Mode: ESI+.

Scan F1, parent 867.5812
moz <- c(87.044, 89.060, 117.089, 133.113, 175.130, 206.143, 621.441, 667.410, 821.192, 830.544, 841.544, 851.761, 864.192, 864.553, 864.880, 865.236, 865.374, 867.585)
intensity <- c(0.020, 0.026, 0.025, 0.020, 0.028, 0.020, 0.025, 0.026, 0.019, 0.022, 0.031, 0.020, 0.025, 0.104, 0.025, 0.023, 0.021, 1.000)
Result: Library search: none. No formula scored well. Small ions: 89.060 C4H9O2+, 87.044 C4H7O2+. tR 545 s.

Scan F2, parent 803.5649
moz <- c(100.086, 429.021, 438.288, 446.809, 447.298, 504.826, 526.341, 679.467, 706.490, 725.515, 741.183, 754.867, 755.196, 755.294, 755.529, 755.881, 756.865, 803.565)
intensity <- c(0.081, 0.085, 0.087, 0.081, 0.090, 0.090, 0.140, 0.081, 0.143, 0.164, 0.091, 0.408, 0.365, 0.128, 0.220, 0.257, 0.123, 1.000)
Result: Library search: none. No formula scored well. Neutral losses: C6H6 to 725.515. Small ions: 100.086 C4H10N3+. tR 684 s.

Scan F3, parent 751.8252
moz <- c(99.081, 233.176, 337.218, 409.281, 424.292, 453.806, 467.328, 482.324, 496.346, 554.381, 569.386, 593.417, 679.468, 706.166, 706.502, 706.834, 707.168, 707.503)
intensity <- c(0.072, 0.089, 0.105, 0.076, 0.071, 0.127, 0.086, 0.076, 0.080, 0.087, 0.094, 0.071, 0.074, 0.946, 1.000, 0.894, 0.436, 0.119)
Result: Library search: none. No formula scored well. Small ions: 99.081 C6H11O+. tR 676 s.

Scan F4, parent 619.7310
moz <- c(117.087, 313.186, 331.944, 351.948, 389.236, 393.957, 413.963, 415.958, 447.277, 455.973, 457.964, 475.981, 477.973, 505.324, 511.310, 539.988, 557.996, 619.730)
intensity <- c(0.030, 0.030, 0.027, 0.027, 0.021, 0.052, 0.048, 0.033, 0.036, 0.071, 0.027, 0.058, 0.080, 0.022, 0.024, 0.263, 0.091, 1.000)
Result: Reads as inorganic or metal-containing ion. A better scan would help confirm this. tR 590 s.

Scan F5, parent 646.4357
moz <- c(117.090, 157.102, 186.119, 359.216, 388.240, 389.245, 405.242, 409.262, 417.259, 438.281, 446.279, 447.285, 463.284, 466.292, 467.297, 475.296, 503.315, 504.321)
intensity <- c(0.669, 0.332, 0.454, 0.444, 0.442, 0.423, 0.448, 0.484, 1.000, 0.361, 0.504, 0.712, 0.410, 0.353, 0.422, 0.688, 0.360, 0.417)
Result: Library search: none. No formula scored well. Small ions: 157.102 C12H13+. tR 601 s.

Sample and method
Sample origin: Mus musculus
Mass spectrometer: maXis
Material: feces
Time: day after treatment: d12
Treatment: 3SL in drinking water
Treatment stage: Post-treatment
Method: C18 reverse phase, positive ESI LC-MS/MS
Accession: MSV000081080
